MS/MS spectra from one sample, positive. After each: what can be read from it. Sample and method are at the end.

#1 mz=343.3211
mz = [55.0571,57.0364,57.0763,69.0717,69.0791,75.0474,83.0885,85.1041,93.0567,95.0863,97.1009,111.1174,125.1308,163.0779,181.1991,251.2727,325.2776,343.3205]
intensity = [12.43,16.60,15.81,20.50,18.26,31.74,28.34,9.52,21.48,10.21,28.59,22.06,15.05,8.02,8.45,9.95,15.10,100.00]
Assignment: Low-mass fragments fit 111.1174 C8H15+, 97.1009 C7H13+, 95.0863 C7H11+. No formula scored well. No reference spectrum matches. Observed at 207 s.

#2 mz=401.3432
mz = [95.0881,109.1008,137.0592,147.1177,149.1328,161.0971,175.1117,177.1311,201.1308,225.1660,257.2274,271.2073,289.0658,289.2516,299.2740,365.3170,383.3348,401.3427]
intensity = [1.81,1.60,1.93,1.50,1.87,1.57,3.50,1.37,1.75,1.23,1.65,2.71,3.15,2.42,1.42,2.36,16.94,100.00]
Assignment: Ion C27H45O2+, likely [M+H]+ of C27H44O2; structure open. Observed at 205 s.

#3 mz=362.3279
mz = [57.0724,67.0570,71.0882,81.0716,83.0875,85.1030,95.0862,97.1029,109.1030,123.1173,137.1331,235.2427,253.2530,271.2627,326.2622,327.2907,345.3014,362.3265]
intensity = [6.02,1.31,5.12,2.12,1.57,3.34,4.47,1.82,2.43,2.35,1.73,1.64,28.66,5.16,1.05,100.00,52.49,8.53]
label = ["","","","","","","C7H11+","","","","","","C17H33O+","C17H35O2+ (C3H9NO2 lost)","","C20H39O3+ (H2O + NH3 lost)","C20H41O4+ (NH3 lost)","precursor"]
Assignment: Likely the lipid MG 17:0 (C20H40O4, [M+NH4]+). Observed at 192 s.

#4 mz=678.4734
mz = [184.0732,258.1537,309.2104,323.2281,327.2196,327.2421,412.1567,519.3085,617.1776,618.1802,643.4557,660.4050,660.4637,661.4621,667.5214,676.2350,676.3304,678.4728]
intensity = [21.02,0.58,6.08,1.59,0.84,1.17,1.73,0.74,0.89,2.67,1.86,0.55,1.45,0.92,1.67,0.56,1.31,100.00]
label = ["C5H15NO4P+","","C21H27NO+•","","","","","","","","","","C35H67NO8P+ (H2O lost)","","","","","precursor"]
Assignment: Ion formula probably C35H69NO9P+. Observed at 191 s.

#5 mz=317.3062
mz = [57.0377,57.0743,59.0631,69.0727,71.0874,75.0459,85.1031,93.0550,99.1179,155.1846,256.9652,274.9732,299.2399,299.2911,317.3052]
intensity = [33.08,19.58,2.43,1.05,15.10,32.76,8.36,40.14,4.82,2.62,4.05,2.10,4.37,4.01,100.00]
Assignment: The ion is C19H41O3+. This scan alone may not settle the call. Observed at 199 s.

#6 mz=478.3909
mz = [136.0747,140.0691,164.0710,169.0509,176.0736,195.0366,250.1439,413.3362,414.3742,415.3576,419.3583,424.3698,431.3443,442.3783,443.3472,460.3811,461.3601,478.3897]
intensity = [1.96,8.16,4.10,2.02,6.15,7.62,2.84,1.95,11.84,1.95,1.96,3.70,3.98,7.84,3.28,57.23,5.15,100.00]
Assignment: Mass differences fit H2O to 460.3811, CH2O2 + H2O to 414.3742. Formula candidates: C29H52NO4+ (42% of fragment height). Top candidate: [M+H]+ of C29H51NO4. If C29H52NO4+: fragment formulas: 460.3811 C29H50NO3+, 414.3742 C28H48NO+, 250.1439 C14H20NO3+, 164.0710 C9H10NO2+. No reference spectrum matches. Observed at 204 s.

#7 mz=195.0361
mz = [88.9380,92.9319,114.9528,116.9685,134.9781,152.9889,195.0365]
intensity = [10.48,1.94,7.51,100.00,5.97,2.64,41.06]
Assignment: Reads as inorganic or metal-containing ion. Observed at 202 s.

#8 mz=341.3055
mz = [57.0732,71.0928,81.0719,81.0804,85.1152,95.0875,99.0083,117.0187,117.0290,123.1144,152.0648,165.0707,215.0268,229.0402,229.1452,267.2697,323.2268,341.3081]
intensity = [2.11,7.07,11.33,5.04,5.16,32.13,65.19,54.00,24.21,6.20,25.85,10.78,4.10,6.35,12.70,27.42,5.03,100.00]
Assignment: Ion formula probably C21H41O3+. Another ion of the same compound would help confirm this. Observed at 209 s.

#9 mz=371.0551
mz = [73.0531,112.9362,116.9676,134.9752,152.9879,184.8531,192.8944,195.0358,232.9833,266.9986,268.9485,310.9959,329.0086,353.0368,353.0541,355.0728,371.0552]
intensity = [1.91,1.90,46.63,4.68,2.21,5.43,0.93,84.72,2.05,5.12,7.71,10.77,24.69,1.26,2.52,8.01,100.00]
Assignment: Reads as metal adduct ion. Observed at 203 s.

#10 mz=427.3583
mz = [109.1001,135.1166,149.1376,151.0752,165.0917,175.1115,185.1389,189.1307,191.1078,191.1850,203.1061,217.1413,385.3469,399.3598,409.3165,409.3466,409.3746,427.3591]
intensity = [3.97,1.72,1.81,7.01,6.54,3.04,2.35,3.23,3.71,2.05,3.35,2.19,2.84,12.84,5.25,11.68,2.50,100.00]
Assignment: Ion formula probably C29H47O2+. Observed at 210 s.

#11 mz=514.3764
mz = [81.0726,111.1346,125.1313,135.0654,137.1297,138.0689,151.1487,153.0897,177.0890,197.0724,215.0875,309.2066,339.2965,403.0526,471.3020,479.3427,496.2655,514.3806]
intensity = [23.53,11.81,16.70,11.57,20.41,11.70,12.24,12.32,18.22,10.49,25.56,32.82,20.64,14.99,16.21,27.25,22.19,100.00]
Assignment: Low-mass fragments fit 151.1487 C11H19+. No formula scored well. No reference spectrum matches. Observed at 191 s.

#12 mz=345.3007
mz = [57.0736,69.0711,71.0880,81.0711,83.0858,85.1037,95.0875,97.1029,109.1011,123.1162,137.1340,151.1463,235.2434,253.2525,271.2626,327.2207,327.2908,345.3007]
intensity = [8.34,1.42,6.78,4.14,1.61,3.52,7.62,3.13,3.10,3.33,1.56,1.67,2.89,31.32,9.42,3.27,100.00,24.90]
label = ["","","","C6H9+","","","","","","","","","","C17H33O+ (C3H8O3 lost)","C17H35O2+ (C3H6O2 lost)","","C20H39O3+ (H2O lost)","precursor"]
Assignment: A weak lead: MG 17:0, C20H40O4, [M+H]+. This scan alone may not settle the call. Observed at 195 s.

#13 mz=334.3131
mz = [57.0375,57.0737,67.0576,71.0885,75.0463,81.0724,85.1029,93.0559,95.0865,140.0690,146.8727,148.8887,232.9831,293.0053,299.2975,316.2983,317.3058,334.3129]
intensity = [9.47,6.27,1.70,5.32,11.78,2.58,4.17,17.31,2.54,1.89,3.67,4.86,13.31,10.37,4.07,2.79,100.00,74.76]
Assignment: Ion formula probably C22H40NO+. This scan alone may not settle the call. Observed at 199 s.

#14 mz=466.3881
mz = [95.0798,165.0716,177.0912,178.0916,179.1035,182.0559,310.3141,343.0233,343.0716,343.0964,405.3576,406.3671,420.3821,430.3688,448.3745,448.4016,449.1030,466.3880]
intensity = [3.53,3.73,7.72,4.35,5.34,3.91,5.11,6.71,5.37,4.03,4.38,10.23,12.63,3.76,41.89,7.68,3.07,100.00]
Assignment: Mass differences fit CH2O2 to 420.3821, C2H4O2 to 406.3671. No formula scored well. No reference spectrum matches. Observed at 211 s.

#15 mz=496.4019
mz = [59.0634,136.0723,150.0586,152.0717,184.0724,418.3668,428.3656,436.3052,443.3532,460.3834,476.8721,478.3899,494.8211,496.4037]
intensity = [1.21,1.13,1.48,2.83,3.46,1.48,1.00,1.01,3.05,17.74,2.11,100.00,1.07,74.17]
label = ["","","","","","","","","","","","C29H52NO4+ (H2O lost)","","precursor"]
Assignment: Ion formula probably C29H54NO5+. Observed at 190 s.

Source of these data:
Sample origin: Rattus norvegicus
Material: mammary gland fat pad
Method: QTOF positive mode
Title: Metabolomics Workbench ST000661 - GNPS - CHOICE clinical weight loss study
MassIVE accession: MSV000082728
